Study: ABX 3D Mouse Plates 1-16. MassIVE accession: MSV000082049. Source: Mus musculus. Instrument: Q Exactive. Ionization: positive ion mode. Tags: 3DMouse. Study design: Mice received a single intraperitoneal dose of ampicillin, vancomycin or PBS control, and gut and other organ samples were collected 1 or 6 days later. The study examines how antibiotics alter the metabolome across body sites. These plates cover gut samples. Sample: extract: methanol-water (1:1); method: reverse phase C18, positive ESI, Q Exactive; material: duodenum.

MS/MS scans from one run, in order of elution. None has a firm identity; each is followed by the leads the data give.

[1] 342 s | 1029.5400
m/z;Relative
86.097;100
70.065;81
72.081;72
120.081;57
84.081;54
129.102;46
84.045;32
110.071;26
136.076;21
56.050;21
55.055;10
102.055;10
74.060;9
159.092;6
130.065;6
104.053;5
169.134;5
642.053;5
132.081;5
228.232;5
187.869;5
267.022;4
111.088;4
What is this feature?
Low-mass fragments fit 159.092 C10H11N2+, 136.076 C8H10NO+, 130.065 C9H8N+, 129.102 C6H13N2O+, 120.081 C8H10N+, 110.071 C5H8N3+, 102.055 C4H8NO2+, 86.097 C5H12N+, 84.081 C5H10N+, 84.045 C4H6NO+, 74.060 C3H8NO+, 72.081 C4H10N+, 70.065 C4H8N+, 56.050 C3H6N+, 55.055 C4H7+. Commonly read as 136.076 (tyrosine immonium), 120.081 (phenylalanine immonium), 110.071 (histidine immonium), though other structures fit.

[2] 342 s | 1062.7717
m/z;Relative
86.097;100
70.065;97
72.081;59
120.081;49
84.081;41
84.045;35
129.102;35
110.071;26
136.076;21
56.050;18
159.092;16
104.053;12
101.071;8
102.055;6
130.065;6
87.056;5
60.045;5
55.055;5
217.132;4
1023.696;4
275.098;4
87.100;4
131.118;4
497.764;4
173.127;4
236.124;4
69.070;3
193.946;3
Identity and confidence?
Low-mass fragments fit 159.092 C10H11N2+, 136.076 C8H10NO+, 130.065 C9H8N+, 129.102 C6H13N2O+, 120.081 C8H10N+, 110.071 C5H8N3+, 102.055 C4H8NO2+, 101.071 C4H9N2O+, 87.056 C3H7N2O+, 86.097 C5H12N+, 84.081 C5H10N+, 84.045 C4H6NO+, 72.081 C4H10N+, 70.065 C4H8N+, 60.045 C2H6NO+, 56.050 C3H6N+. Commonly read as 159.092 (tryptophan immonium), 136.076 (tyrosine immonium), 120.081 (phenylalanine immonium), though other structures fit.

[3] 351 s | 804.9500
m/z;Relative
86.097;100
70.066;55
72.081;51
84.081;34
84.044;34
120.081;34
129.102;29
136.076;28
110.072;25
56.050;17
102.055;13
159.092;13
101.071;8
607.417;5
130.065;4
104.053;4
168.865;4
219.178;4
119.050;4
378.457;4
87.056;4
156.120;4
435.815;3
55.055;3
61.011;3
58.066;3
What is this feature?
Low-mass fragments fit 159.092 C10H11N2+, 136.076 C8H10NO+, 120.081 C8H10N+, 110.072 C5H8N3+, 102.055 C4H8NO2+, 101.071 C4H9N2O+, 86.097 C5H12N+, 84.081 C5H10N+, 84.044 C4H6NO+, 72.081 C4H10N+, 70.066 C4H8N+, 56.050 C3H6N+. Commonly read as 136.076 (tyrosine immonium), 120.081 (phenylalanine immonium), 110.072 (histidine immonium), though other structures fit.

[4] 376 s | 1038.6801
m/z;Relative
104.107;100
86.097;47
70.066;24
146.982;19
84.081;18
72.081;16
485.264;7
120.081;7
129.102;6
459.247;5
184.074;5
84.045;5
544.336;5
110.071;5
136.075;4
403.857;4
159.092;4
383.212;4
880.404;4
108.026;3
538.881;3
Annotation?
Low-mass fragments fit 129.102 C6H13N2O+, 120.081 C8H10N+, 104.107 C5H14NO+, 86.097 C5H12N+, 84.081 C5H10N+, 84.045 C4H6NO+, 72.081 C4H10N+, 70.066 C4H8N+. Commonly read as 104.107 (choline), 84.081 (lysine or pipecolate immonium), 70.066 (proline immonium), though other structures fit.
